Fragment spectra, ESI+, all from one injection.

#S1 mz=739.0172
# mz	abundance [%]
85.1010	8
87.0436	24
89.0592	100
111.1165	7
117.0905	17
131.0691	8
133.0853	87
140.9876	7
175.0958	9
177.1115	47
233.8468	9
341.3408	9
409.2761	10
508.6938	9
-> No formula scored well. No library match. The spectrum may be mixed. Retention 2.0 min. Collision energy 35.

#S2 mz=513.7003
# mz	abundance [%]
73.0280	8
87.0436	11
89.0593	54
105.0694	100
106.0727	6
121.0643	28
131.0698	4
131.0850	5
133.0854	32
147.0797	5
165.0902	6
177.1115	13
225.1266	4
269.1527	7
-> No formula scored well. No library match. The spectrum may be mixed. Retention 2.1 min. Collision energy 35.

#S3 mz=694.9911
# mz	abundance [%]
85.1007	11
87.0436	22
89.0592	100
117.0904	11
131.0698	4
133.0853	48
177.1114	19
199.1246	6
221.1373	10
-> No formula scored well. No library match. The spectrum may be mixed. Retention 2.0 min. Collision energy 35.

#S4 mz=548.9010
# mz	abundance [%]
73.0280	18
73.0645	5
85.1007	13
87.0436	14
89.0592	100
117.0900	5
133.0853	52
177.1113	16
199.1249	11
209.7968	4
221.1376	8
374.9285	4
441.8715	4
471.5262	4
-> No formula scored well. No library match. The spectrum may be mixed. Retention 1.9 min. Collision energy 35.

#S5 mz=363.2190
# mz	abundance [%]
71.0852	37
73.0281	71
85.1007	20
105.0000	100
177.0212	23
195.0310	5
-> Best ion formula, uncertain: C18H35O5S+. Estimated probability 0.80. Retention 2.1 min. Collision energy 35.
Possible structures for C18H34O5S [M+H]+ (probability): CCCCCCCCCCCCOC(=O)CCS(=O)CCC(=O)O (in silico), p=0.17; not listed, p=0.83

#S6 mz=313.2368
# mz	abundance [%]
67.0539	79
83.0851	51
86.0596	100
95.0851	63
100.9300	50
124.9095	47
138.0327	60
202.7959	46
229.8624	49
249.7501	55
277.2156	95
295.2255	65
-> Losses from the precursor: H2O to 295.2255, 2 H2O to 277.2156. The ion is C18H33O4+. This scan alone may not settle the call. Some main peaks are unassigned, so the spectrum may be mixed. Retention 1.9 min. Collision energy 35.

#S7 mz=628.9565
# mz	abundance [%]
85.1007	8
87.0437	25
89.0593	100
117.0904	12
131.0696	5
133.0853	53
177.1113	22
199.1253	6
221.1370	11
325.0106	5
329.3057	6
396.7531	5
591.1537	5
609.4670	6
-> No formula scored well. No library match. Retention 1.9 min. Collision energy 35.

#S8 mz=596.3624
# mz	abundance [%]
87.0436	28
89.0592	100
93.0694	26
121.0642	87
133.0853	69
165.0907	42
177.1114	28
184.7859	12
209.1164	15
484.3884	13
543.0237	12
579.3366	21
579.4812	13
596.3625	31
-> Likely OCCOCCOCCOCCOCCOCCOCCOCCOCCOCCOCCOc1ccccc1 (C28H50O12, [M+NH4]+). Estimated probability 0.74. Retention 2.1 min. Collision energy 35.
Possible structures for C28H50O12 [M+NH4]+ (probability): OCCOCCOCCOCCOCCOCCOCCOCCOCCOCCOCCOc1ccccc1, p=0.74; not listed, p=0.26

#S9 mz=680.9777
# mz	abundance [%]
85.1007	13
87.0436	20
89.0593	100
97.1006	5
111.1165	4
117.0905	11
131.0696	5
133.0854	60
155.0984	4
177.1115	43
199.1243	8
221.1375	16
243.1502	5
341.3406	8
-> No formula scored well. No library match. The spectrum may be mixed. Retention 2.0 min. Collision energy 35.

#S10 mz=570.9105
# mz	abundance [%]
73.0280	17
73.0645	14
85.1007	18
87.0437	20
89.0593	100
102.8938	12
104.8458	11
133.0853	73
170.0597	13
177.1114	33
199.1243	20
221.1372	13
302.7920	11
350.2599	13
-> No formula scored well. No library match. Retention 2.0 min. Collision energy 35.

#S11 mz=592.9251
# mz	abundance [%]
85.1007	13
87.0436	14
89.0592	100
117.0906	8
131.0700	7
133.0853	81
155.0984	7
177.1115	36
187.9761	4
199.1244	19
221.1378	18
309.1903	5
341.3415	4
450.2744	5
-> No formula scored well. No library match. The spectrum may be mixed. Retention 2.0 min. Collision energy 35.

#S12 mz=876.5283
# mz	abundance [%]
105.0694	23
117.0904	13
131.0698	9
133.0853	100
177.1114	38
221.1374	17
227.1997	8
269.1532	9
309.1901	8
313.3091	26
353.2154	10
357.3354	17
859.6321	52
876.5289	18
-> Best ion formula, uncertain: C44H78NO16+. This scan alone may not settle the call. Estimated probability 0.69. The spectrum may be mixed. Retention 1.9 min. Collision energy 35.

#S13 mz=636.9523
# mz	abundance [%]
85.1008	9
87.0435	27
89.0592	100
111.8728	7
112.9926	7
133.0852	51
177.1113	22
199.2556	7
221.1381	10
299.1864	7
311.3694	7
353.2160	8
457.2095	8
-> No formula scored well. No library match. The spectrum may be mixed. Retention 2.0 min. Collision energy 35.

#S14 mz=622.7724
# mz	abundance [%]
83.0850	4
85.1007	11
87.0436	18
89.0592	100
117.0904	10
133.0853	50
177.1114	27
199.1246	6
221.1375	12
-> No formula scored well. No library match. Retention 2.0 min. Collision energy 35.

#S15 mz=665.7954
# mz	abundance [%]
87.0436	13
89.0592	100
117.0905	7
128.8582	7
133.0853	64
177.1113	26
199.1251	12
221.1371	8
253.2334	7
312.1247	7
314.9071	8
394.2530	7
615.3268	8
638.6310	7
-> No formula scored well. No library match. Retention 2.0 min. Collision energy 35.

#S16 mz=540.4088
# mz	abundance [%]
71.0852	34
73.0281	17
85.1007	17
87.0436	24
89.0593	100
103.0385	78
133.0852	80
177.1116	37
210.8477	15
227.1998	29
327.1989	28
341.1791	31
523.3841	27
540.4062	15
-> No formula scored well. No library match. Retention 2.1 min. Collision energy 35.

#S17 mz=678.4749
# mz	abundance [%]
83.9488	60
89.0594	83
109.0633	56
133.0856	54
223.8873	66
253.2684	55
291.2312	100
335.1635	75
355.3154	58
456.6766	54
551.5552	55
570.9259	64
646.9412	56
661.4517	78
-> Best ion formula, uncertain: C35H68NO11+. This scan alone may not settle the call. Some main peaks are unassigned, so the spectrum may be mixed. Retention 1.9 min. Collision energy 35.

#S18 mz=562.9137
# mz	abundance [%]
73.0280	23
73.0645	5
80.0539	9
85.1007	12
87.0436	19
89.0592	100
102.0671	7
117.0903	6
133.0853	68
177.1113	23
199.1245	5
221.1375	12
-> No formula scored well. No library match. The spectrum may be mixed. Retention 1.9 min. Collision energy 35.

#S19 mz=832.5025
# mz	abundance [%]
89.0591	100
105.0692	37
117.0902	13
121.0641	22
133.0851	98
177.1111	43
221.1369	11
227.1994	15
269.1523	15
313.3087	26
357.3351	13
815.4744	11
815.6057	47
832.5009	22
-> Likely formula C42H70O15 ([M+NH4]+, ion C42H74NO15+). Estimated probability 0.78. The spectrum may be mixed. Retention 1.9 min. Collision energy 35.

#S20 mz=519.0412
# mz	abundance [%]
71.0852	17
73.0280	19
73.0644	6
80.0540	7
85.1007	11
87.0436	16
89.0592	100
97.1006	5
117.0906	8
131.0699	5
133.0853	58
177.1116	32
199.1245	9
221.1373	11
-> No formula scored well. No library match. The spectrum may be mixed. Retention 1.9 min. Collision energy 35.

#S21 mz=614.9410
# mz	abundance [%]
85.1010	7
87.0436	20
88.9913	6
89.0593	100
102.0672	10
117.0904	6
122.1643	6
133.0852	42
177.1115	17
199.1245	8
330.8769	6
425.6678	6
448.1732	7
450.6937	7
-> No formula scored well. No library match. The spectrum may be mixed. Retention 2.0 min. Collision energy 35.

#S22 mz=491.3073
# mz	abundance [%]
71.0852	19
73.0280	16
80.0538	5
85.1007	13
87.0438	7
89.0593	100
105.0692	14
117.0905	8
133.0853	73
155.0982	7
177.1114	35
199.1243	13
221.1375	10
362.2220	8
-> No formula scored well. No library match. The spectrum may be mixed. Retention 1.9 min. Collision energy 35.

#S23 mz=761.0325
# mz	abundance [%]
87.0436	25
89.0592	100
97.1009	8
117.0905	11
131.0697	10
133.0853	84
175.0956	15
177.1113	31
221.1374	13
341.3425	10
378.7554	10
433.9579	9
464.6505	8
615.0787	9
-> No formula scored well. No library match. The spectrum may be mixed. Retention 2.1 min. Collision energy 35.

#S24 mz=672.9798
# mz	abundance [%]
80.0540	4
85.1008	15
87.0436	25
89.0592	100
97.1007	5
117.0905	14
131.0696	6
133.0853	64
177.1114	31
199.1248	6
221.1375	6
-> No formula scored well. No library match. Retention 2.0 min. Collision energy 35.

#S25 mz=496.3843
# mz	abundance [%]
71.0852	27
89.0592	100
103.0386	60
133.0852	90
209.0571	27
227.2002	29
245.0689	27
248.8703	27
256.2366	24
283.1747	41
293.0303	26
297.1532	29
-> Best ion formula, uncertain: C25H54NO8+. This scan alone may not settle the call. Estimated probability 0.87. Retention 2.1 min. Collision energy 35.
Possible structures for C25H50O8 [M+NH4]+ (probability): CCCCCCCCCCCCCOCCOCCOCCOCCOCCOCC(=O)O, p=0.11; CCCCCCCCCCCCOCCOCCOCCOCCOCCOCCC(=O)O, p=0.04; CCCCCCCCCCOCCOCCOCCOCCOCCOCCC(=O)OCC, p=0.04; CCCCCCCOCCOCCOCCOCCOCCOCCOC(=O)CCCCC, p=0.03; CCCCCCCCCCOCCOCCOCCOCCOCCOCCOCC(C)=O, p=0.03; not listed, p=0.75

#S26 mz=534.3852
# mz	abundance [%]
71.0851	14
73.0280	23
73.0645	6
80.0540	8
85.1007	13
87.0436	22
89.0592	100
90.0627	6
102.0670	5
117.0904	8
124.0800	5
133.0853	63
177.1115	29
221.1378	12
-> No formula scored well. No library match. The spectrum may be mixed. Retention 1.9 min. Collision energy 35.

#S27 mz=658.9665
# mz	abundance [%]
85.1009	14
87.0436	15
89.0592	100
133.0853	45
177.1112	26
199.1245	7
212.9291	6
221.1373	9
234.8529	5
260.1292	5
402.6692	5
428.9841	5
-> No formula scored well. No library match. The spectrum may be mixed. Retention 2.0 min. Collision energy 35.

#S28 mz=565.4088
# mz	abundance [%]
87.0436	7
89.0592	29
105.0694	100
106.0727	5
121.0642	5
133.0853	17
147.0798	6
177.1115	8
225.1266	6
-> Likely multiply charged ion. Another ion of the same compound would help confirm this. Estimated probability 0.90. The spectrum may be mixed. Retention 1.9 min. Collision energy 35.

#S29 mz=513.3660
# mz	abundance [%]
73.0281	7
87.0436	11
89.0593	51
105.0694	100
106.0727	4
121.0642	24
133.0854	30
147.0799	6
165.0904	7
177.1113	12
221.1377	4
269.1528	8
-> No formula scored well. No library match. The spectrum may be mixed. Retention 2.1 min. Collision energy 35.

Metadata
Organism or sample type: Homo sapiens
Instrument: Obitrap ID-X Tribrid
Decomposition stage: Skeletonised
Time: 790 days post-mortem
Material: tibial bone
Method: HILIC, positive ESI, metabolomics
Clinical group: deceased body donor
Title: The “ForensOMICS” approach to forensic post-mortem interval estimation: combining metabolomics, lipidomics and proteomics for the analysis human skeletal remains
